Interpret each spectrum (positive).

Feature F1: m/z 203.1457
vs [>70%]: 119.0857 [C9H11+ (loss of C5H8O)] 159.1175 [C12H15+ (loss of C2H4O)] | s [30-70%]: 174.0936 203.1447 [C14H19O+ precursor] | m [10-30%]: 139.0530 163.0170 175.0998 188.0585 | w [<10%]: 86.0990 130.0775 140.0901 142.0791 150.0663 153.0720 155.0601 157.1218 158.0771 160.0738 161.0304 161.1030 166.0601 167.0221 171.1280 176.0735 180.0741 181.1356 181.9944 187.1265 192.0859 198.1304 200.9018
Tentative composition C14H19O+. A better scan would help confirm this. Confidence 0.86. tR 2.9 min.

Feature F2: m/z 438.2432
vs [>70%]: 438.2401 [C25H32N3O4+ precursor] | s [30-70%]: 86.0957 [C5H12N+] 147.0457 [C9H7O2+] 292.2036 [C16H26N3O2+ (loss of C9H6O2)] 436.2255 | m [10-30%]: 101.0714 [C4H9N2O+] 136.0746 143.1199 [C7H15N2O+] 171.1138 [C8H15N2O2+] 204.1023 [C12H14NO2+] 275.1772 [C16H23N2O2+ (loss of C9H9NO2)] 299.1690 352.7054 428.2661 428.7444 | w [<10%]: 116.0696 119.0493 [C8H7O+] 120.0821 [C8H10N+] 131.0900 131.1212 141.1024 [C7H13N2O+] 148.0498 155.0809 [C7H11N2O2+] 156.0811 [C11H10N+] 163.1375 197.1282 [C10H17N2O2+] 201.1181 226.1175 227.1392 [C11H19N2O3+] 229.1510 348.1304 349.1252 352.2096 401.2181 422.1606 422.1923
Tentative composition C25H32N3O4+. Confidence 0.58. tR 3.0 min.

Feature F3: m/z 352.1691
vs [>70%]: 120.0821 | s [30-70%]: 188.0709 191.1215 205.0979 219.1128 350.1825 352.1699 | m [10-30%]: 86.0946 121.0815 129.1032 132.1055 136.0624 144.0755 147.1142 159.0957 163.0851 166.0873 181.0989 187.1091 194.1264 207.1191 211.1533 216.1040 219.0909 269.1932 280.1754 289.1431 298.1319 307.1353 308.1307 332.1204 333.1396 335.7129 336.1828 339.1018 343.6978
Tentative composition C20H22N3O3+. A better scan would help confirm this. tR 3.0 min.

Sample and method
Organism: Mus musculus
MS platform: maXis
This injection: extract: ethanol-water (9:1); antibiotics: none; strain: C57Bl/6; time: 6 months; method: reverse phase C18, ESI positive, maXis Impact HD; genotype: Cd8a knockout; treatment: normal chow diet; health: CD8KO; material: feces
Title: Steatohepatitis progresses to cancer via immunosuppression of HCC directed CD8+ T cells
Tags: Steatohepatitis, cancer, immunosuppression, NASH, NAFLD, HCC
